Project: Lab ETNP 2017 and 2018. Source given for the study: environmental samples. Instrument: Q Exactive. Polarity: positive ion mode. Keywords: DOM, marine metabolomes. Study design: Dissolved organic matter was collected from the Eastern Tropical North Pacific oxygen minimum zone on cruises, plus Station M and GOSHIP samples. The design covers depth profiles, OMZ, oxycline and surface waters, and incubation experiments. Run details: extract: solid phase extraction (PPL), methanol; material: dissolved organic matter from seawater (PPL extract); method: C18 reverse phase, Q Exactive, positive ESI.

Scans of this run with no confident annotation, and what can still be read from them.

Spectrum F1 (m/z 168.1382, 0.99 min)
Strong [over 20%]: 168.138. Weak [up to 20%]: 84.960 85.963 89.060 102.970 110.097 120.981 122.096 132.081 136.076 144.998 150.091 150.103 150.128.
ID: Best ion formula, uncertain: C10H18NO+.

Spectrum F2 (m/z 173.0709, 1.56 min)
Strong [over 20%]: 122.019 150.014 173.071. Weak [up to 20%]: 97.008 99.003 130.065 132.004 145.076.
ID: Best ion formula, uncertain: C10H9N2O+. The call may need more than this one scan.

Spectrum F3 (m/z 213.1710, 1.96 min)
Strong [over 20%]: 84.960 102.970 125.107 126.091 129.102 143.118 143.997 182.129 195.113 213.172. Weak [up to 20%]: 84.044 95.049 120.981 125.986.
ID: Losses from the precursor: CH5N to 182.129. Low-mass fragments fit 143.118 C7H15N2O+, 129.102 C6H13N2O+, 126.091 C7H12NO+, 125.107 C7H13N2+, 84.044 C4H6NO+. No confident formula. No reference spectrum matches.

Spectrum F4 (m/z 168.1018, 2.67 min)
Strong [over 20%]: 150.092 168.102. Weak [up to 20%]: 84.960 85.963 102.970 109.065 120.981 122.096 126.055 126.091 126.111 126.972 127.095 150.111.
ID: Ion formula C9H14NO2+; adduct and structure open.

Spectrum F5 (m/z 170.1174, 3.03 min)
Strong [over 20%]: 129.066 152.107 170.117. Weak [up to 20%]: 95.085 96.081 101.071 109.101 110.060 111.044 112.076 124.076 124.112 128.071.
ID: Likely formula C9H15NO2 ([M+H]+, ion C9H16NO2+). Estimated probability 0.83.
Assigned peaks: 109.101 C8H13+; 124.112 C8H14N+; 152.107 C9H14NO+; 170.117 C9H16NO2+ precursor

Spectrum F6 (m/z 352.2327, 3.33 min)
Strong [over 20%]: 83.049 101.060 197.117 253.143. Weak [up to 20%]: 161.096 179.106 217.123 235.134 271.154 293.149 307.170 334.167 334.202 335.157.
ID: Best ion formula, uncertain: C16H34NO7+. The call may need more than this one scan. Estimated probability 0.57.
Assigned peaks: 83.049 C5H7O+; 101.060 C5H9O2+; 161.096 C11H13O+; 179.106 C11H15O2+; 235.134 C14H19O3+; 253.143 C14H21O4+; 271.154 C14H23O5+

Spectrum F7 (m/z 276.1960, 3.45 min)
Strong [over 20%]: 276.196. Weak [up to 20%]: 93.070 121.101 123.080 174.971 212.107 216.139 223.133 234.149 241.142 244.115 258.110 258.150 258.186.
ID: Best ion formula, uncertain: C17H26NO2+.

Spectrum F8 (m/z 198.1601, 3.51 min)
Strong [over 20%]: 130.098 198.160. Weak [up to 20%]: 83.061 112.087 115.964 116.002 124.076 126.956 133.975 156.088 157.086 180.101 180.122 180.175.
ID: Likely formula C10H19N3O ([M+H]+, ion C10H20N3O+). Estimated probability 0.81.
Assigned peaks: 112.087 C5H10N3+; 124.076 C7H10NO+; 130.098 C5H12N3O+; 198.160 C10H20N3O+ precursor
